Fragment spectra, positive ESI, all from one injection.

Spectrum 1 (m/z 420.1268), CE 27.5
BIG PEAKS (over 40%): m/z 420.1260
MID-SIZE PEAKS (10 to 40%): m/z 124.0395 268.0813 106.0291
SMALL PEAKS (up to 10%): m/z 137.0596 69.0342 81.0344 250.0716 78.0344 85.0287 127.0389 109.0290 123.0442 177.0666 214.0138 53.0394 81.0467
By mass alone: 127.0389 C6H7O3+, 124.0395 C6H6NO2+, 123.0442 C7H7O2+, 109.0290 C6H5O2+, 85.0287 C4H5O2+, 78.0344 C5H4N+, 69.0342 C4H5O+. Tentative formulas, best first: C13H27NO12P+ (score 0.14, explains 93%).

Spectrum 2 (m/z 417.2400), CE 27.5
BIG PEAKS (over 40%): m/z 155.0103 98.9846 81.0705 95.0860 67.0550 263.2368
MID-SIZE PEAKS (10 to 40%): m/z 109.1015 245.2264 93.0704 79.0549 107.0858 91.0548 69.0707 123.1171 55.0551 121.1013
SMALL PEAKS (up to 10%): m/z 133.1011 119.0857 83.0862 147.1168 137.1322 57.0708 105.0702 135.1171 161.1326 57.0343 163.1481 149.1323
Best ion formula, uncertain: C21H38O6P+.
Candidates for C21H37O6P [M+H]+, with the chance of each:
- CPA(18:2(9Z,12Z)/0:0), CCCCCC=CCC=CCCCCCCCC(=O)OCC1COP(=O)(O)O1, p=0.43
- other, p=0.57
Peak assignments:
- 55.0551 C4H7+
- 57.0343 C3H5O+
- 57.0708 C4H9+
- 67.0550 C5H7+
- 69.0707 C5H9+
- 79.0549 C6H7+
- 81.0705 C6H9+
- 83.0862 C6H11+
- 91.0548 C7H7+
- 93.0704 C7H9+
- 95.0860 C7H11+
- 98.9846 H4O4P+
- 105.0702 C8H9+
- 107.0858 C8H11+
- 109.1015 C8H13+
- 119.0857 C9H11+
- 121.1013 C9H13+
- 123.1171 C9H15+
- 133.1011 C10H13+
- 135.1171 C10H15+
- 137.1322 C10H17+
- 147.1168 C11H15+
- 149.1323 C11H17+
- 155.0103 C3H8O5P+
- 161.1326 C12H17+
- 163.1481 C12H19+
- 245.2264 C18H29+
- 263.2368 C18H31O+

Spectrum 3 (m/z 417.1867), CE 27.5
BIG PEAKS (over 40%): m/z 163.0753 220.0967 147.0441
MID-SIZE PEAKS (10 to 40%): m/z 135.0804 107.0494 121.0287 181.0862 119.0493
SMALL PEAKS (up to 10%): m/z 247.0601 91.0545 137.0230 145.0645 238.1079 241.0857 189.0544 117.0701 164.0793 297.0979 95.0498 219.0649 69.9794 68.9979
Tentative formulas, best first: C18H29N2O9+ (score 0.66, explains 97%). Assuming C18H29N2O9+: peaks explained: 241.0857 C15H13O3+, 238.1079 C12H16NO4+, 220.0967 C12H14NO3+, 189.0544 C11H9O3+, 181.0862 C10H13O3+, 163.0753 C10H11O2+, 147.0441 C9H7O2+, 145.0645 C10H9O+, 137.0230 C7H5O3+, 135.0804 C9H11O+, 121.0287 C7H5O2+, 119.0493 C8H7O+, 117.0701 C9H9+, 107.0494 C7H7O+, 91.0545 C7H7+.

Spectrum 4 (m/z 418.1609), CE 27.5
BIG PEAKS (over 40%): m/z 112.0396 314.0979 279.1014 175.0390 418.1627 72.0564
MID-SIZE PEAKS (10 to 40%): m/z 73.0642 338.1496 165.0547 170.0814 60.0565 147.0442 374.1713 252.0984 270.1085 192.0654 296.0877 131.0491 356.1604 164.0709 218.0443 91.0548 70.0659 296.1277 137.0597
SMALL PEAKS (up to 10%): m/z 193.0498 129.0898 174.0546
Best ion formula, uncertain: C20H24N3O7+.
Peak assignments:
- 70.0659 C4H8N+
- 73.0642 C4H9O+
- 91.0548 C7H7+
- 112.0396 C5H6NO2+
- 131.0491 C9H7O+
- 137.0597 C8H9O2+
- 147.0442 C9H7O2+
- 164.0709 C9H10NO2+
- 165.0547 C9H9O3+
- 170.0814 C8H12NO3+
- 174.0546 C10H8NO2+
- 175.0390 C10H7O3+
- 192.0654 C10H10NO3+
- 193.0498 C10H9O4+
- 218.0443 C11H8NO4+
- 252.0984 C11H14N3O4+
- 270.1085 C11H16N3O5+
- 279.1014 C18H15O3+
- 296.0877 C12H14N3O6+
- 296.1277 C18H18NO3+
- 314.0979 C12H16N3O7+
- 338.1496 C19H20N3O3+ loss of CH4O4
- 356.1604 C19H22N3O4+ loss of CH2O3
- 374.1713 C19H24N3O5+ loss of CO2
- 418.1627 C20H24N3O7+ precursor

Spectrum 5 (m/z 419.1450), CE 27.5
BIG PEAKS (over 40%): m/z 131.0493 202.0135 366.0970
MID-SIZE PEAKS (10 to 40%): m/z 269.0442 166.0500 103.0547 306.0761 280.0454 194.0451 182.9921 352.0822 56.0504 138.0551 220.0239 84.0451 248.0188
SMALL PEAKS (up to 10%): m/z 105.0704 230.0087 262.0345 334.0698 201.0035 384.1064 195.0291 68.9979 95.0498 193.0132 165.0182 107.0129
Likely formula C20H22N2O8 ([M+H]+, ion C20H23N2O8+).
Candidates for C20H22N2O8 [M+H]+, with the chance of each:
- O=C(O)CCCN1C(=O)C2C3C=CC(C2C1=O)C1C(=O)N(CCCC(=O)O)C(=O)C31, p=0.44
- other, p=0.56
Peak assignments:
- 56.0504 C3H6N+
- 68.9979 C3HO2+
- 84.0451 C4H6NO+
- 95.0498 C6H7O+
- 103.0547 C8H7+
- 105.0704 C8H9+
- 131.0493 C9H7O+
- 138.0551 C7H8NO2+
- 165.0182 C8H5O4+
- 166.0500 C8H8NO3+
- 193.0132 C9H5O5+
- 194.0451 C9H8NO4+
- 195.0291 C9H7O5+
- 201.0035 C7H5O7+
- 220.0239 C10H6NO5+
- 248.0188 C11H6NO6+
- 262.0345 C12H8NO6+
- 269.0442 C15H9O5+
- 280.0454 C12H10NO7+
- 306.0761 C18H12NO4+
- 352.0822 C19H14NO6+ loss of CH9NO2
- 366.0970 C20H16NO6+ loss of 2 H2O + NH3

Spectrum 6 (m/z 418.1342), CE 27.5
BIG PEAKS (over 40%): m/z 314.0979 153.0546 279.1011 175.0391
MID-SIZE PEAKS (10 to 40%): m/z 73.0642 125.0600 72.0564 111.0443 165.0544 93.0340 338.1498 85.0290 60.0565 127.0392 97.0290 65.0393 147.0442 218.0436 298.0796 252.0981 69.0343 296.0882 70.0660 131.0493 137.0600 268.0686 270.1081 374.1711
By mass alone: 153.0546 C8H9O3+, 137.0600 C8H9O2+, 127.0392 C6H7O3+, 125.0600 C7H9O2+, 111.0443 C6H7O2+, 97.0290 C5H5O2+, 93.0340 C6H5O+, 85.0290 C4H5O2+.

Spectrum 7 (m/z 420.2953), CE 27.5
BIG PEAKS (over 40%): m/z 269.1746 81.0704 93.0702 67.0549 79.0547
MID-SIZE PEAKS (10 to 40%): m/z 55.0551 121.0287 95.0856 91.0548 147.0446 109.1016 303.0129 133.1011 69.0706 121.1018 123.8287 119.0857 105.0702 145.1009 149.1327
By mass alone: 149.1327 C11H17+, 145.1009 C11H13+, 133.1011 C10H13+, 121.1018 C9H13+, 119.0857 C9H11+, 109.1016 C8H13+, 105.0702 C8H9+, 95.0856 C7H11+, 93.0702 C7H9+, 91.0548 C7H7+, 81.0704 C6H9+, 79.0547 C6H7+. Commonly read as 91.0548 (benzyl or tropylium), though other structures fit. Tentative formulas, best first: C21H42NO7+ (score 0.39, explains 67%).

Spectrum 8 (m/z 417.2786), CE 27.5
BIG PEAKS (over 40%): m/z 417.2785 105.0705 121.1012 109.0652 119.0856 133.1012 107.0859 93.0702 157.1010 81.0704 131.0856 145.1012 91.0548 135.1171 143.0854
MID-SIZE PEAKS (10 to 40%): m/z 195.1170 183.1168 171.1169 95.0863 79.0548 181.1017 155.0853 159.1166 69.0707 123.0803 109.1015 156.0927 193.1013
Best ion formula, uncertain: C29H37O2+.
Peak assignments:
- 69.0707 C5H9+
- 79.0548 C6H7+
- 81.0704 C6H9+
- 91.0548 C7H7+
- 93.0702 C7H9+
- 95.0863 C7H11+
- 105.0705 C8H9+
- 107.0859 C8H11+
- 109.0652 C7H9O+
- 109.1015 C8H13+
- 119.0856 C9H11+
- 121.1012 C9H13+
- 123.0803 C8H11O+
- 131.0856 C10H11+
- 133.1012 C10H13+
- 135.1171 C10H15+
- 143.0854 C11H11+
- 145.1012 C11H13+
- 155.0853 C12H11+
- 156.0927 C12H12+•
- 157.1010 C12H13+
- 159.1166 C12H15+
- 171.1169 C13H15+
- 181.1017 C14H13+
- 183.1168 C14H15+
- 193.1013 C15H13+
- 195.1170 C15H15+
- 417.2785 C29H37O2+ precursor

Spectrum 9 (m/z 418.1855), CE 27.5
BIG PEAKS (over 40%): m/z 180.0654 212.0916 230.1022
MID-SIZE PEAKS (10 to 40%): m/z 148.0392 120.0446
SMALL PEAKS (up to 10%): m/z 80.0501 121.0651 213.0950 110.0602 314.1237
Tentative formulas, best first: C22H28NO7+ (score 0.72, explains 90%). Assuming C22H28NO7+: main product ions: 230.1022 C10H16NO5+, 212.0916 C10H14NO4+, 180.0654 C9H10NO3+, 148.0392 C8H6NO2+, 120.0446 C7H6NO+, 80.0501 C5H6N+.

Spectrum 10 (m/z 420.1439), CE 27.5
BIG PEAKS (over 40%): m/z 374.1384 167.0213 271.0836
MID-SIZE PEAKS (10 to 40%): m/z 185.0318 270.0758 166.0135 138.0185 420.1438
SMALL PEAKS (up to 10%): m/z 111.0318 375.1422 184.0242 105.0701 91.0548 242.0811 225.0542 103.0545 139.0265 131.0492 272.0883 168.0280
Likely formula C24H21NO6 ([M+H]+, ion C24H22NO6+).
Candidates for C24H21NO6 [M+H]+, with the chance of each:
- Jadomycin, CCC(C)C1C(=O)OC2c3cc(C)cc(O)c3C3=C(C(=O)c4c(O)cccc4C3=O)N21, p=0.29
- other, p=0.71
Peak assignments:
- 91.0548 C7H7+
- 103.0545 C8H7+
- 105.0701 C8H9+
- 138.0185 C6H4NO3+
- 166.0135 C7H4NO4+
- 167.0213 C7H5NO4+•
- 184.0242 C7H6NO5+
- 185.0318 C7H7NO5+•
- 225.0542 C14H9O3+
- 242.0811 C14H12NO3+
- 270.0758 C15H12NO4+
- 271.0836 C15H13NO4+•
- 374.1384 C23H20NO4+ loss of CH2O2
- 420.1438 C24H22NO6+ precursor

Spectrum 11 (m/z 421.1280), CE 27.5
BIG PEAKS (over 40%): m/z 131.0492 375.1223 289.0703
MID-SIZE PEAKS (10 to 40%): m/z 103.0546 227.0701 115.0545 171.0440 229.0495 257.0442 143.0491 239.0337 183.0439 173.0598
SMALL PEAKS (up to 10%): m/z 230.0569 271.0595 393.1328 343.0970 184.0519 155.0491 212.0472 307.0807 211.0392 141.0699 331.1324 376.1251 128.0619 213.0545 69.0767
Best ion formula, uncertain: C24H21O7+.
Peak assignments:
- 103.0546 C8H7+
- 115.0545 C9H7+
- 131.0492 C9H7O+
- 141.0699 C11H9+
- 143.0491 C10H7O+
- 155.0491 C11H7O+
- 171.0440 C11H7O2+
- 173.0598 C11H9O2+
- 183.0439 C12H7O2+
- 211.0392 C13H7O3+
- 227.0701 C14H11O3+
- 229.0495 C13H9O4+
- 230.0569 C13H10O4+•
- 257.0442 C14H9O5+
- 271.0595 C15H11O5+
- 289.0703 C15H13O6+
- 307.0807 C15H15O7+
- 331.1324 C22H19O3+ loss of C2H2O4
- 343.0970 C22H15O4+ loss of C2H6O3
- 375.1223 C23H19O5+ loss of CH2O2
- 393.1328 C23H21O6+ loss of CO

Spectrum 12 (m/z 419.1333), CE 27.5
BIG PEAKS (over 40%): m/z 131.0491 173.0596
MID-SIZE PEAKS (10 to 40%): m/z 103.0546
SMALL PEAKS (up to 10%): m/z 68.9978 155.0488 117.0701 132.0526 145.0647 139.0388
Likely formula C21H22O9 ([M+H]+, ion C21H23O9+).
Peak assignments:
- 68.9978 C3HO2+
- 103.0546 C8H7+
- 117.0701 C9H9+
- 131.0491 C9H7O+
- 155.0488 C11H7O+
- 173.0596 C11H9O2+

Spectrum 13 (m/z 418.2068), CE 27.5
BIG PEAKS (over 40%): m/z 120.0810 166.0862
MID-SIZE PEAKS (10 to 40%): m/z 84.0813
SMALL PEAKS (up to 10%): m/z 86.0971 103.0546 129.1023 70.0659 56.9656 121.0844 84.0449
By mass alone: 129.1023 C6H13N2O+, 120.0810 C8H10N+, 103.0546 C8H7+, 86.0971 C5H12N+, 84.0813 C5H10N+. Commonly read as 120.0810 (phenylalanine immonium), though other structures fit.

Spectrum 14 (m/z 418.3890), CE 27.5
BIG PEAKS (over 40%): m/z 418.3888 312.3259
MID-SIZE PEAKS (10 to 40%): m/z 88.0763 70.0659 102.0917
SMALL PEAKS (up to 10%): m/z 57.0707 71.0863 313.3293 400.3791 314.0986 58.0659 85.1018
Likely formula C24H51NO4 ([M+H]+, ion C24H52NO4+).
Candidates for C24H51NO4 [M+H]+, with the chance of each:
- CCCCCCCCCCCCCCCCN(CCO)CCOCCOCCO (in silico), p=0.20
- other, p=0.80
Peak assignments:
- 57.0707 C4H9+
- 70.0659 C4H8N+
- 71.0863 C5H11+
- 88.0763 C4H10NO+
- 102.0917 C5H12NO+
- 312.3259 C20H42NO+
- 400.3791 C24H50NO3+ loss of H2O
- 418.3888 C24H52NO4+ precursor

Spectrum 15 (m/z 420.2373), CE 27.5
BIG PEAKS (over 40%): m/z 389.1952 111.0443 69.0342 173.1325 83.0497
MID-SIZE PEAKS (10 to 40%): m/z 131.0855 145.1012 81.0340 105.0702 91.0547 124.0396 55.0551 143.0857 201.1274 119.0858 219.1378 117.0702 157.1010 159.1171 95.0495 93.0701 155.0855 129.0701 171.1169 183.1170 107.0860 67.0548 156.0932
Best ion formula, uncertain: C23H34NO6+.
Peak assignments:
- 55.0551 C4H7+
- 67.0548 C5H7+
- 69.0342 C4H5O+
- 81.0340 C5H5O+
- 83.0497 C5H7O+
- 91.0547 C7H7+
- 93.0701 C7H9+
- 95.0495 C6H7O+
- 105.0702 C8H9+
- 107.0860 C8H11+
- 111.0443 C6H7O2+
- 117.0702 C9H9+
- 119.0858 C9H11+
- 124.0396 C6H6NO2+
- 129.0701 C10H9+
- 131.0855 C10H11+
- 143.0857 C11H11+
- 145.1012 C11H13+
- 155.0855 C12H11+
- 156.0932 C12H12+•
- 157.1010 C12H13+
- 159.1171 C12H15+
- 171.1169 C13H15+
- 173.1325 C13H17+
- 183.1170 C14H15+
- 201.1274 C14H17O+
- 219.1378 C14H19O2+
- 389.1952 C22H29O6+ loss of CH5N

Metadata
Organism listed for the study: Scutellaria barbata
MS platform: Q Exactive
Data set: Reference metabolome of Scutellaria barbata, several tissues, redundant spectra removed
